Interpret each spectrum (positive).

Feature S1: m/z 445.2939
above 50% of base peak: m/z 427.283 [C25H40NaO4+ (loss of H2O)],445.293 [C25H42NaO5+ precursor]
15-50%: m/z 188.142,409.271,411.255,428.280,429.117,429.263 [C24H38NaO5+ (loss of CH4)]
below 15%: m/z 95.085 [C7H11+],119.084,133.100,135.078 [C7H12NaO+],135.115,145.101 [C11H13+],147.116 [C11H15+],163.077,173.134,175.118,181.086 [C10H13O3+],191.139,233.152,291.194,293.210,327.285,368.207,369.098,385.236 [C22H34NaO4+ (loss of C3H8O)],385.276 [C25H37O3+ (loss of H5NaO2)],391.260,393.224,393.285,409.231,409.318,410.270,426.271,428.250
Annotation: Tentative composition C25H42NaO5+. RT = 2.7 min

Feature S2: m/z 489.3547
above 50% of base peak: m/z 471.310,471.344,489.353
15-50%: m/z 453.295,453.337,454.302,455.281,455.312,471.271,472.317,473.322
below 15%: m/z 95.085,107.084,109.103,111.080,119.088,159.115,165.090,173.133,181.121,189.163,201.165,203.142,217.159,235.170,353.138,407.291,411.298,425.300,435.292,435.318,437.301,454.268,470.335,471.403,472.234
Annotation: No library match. No confident formula. Mass differences fit H2O to 471.344. By mass alone: 173.133 C13H17+, 95.085 C7H11+. RT = 2.8 min

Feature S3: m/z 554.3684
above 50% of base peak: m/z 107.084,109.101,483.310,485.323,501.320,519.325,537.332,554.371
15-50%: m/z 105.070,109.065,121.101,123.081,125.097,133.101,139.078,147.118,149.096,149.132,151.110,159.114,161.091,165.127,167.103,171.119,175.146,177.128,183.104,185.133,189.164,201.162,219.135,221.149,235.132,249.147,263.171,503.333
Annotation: The ion is C30H52NO8+. A better scan would help confirm this. RT = 2.7 min

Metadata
Source given for the study: eudicotyledons
Mass spectrometer: Maxis II q-TOF
Preparation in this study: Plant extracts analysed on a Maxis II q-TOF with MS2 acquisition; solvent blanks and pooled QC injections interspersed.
Study: Various plant parts
